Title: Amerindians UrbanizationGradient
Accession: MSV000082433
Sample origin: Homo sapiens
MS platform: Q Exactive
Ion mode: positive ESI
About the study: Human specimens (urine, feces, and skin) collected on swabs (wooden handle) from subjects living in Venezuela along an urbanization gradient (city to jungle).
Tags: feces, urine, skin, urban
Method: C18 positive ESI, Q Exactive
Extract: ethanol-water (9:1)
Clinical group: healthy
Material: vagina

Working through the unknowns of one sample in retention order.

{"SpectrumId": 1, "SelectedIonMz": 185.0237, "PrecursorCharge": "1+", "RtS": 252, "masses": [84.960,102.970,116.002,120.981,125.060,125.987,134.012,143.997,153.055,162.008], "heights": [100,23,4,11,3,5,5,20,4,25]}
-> Likely calcium adduct ion: CaC5H9N2O3+. Confidence 0.93.

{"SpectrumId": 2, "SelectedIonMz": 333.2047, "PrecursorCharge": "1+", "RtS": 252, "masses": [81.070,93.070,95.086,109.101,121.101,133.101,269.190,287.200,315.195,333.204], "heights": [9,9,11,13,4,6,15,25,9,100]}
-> Losses from the precursor: H2O to 315.195, CH2O2 to 287.200, CH2O2 + H2O to 269.190. Small ions: 133.101 C10H13+, 121.101 C9H13+, 109.101 C8H13+, 95.086 C7H11+, 93.070 C7H9+, 81.070 C6H9+. Formula: undetermined. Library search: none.

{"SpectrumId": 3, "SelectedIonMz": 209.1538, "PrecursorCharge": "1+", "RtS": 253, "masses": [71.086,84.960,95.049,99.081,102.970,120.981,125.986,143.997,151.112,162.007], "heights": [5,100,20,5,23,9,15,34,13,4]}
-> The ion is C13H21O2+. A better scan would help confirm this. Some main peaks are unassigned, so the spectrum may be mixed.

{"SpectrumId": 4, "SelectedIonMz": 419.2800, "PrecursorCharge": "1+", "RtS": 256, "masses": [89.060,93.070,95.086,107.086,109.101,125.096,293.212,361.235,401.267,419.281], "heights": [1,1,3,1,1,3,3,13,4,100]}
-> Best ion formula, uncertain: C25H39O5+.

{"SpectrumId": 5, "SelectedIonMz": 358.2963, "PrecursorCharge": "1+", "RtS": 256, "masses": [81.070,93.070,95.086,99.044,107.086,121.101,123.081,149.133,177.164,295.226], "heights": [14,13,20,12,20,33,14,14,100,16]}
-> Likely formula C20H36O4 ([M+NH4]+, ion C20H40NO4+). Confidence 0.75.
Fragment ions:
- 81.070: C6H9+
- 93.070: C7H9+
- 95.086: C7H11+
- 99.044: C5H7O2+
- 107.086: C8H11+
- 121.101: C9H13+
- 123.081: C8H11O+
- 149.133: C11H17+
- 177.164: C13H21+ (C7H19NO4 lost)
- 295.226: C18H31O3+ (C2H9NO lost)

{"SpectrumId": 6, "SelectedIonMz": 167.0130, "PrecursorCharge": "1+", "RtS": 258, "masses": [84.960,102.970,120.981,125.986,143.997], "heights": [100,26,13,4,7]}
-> Reads as inorganic or metal-containing ion. Confidence 0.80.

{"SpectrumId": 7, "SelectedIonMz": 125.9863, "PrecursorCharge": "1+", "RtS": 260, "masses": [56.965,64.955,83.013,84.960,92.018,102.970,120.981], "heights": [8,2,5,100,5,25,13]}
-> Likely calcium adduct ion: CaC3H4NO2+. Confidence 0.65.

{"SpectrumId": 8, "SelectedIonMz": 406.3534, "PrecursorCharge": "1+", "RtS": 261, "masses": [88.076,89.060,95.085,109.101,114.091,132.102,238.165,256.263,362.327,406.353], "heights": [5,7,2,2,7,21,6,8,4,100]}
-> Best ion formula, uncertain: C22H48NO5+. Confidence 0.80.
Fragment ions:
- 88.076: C4H10NO+
- 95.085: C7H11+
- 109.101: C8H13+
- 114.091: C6H12NO+
- 132.102: C6H14NO2+
- 238.165: C10H24NO5+ (C12H24 lost)
- 256.263: C16H34NO+ (C6H14O4 lost)
- 362.327: C20H44NO4+ (C2H4O lost)
- 406.353: precursor
Chance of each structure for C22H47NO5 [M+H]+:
- CCCCCCCCCCCCOCCOCCOCCOCCOCCN, p=0.07
- CCCCCCCCCCCCN(CCOCCO)CCOCCOCCO, p=0.06
- CCCCCCCCCCCCN(CCO)CCOCCOCCOCCO, p=0.04
- not listed, p=0.83
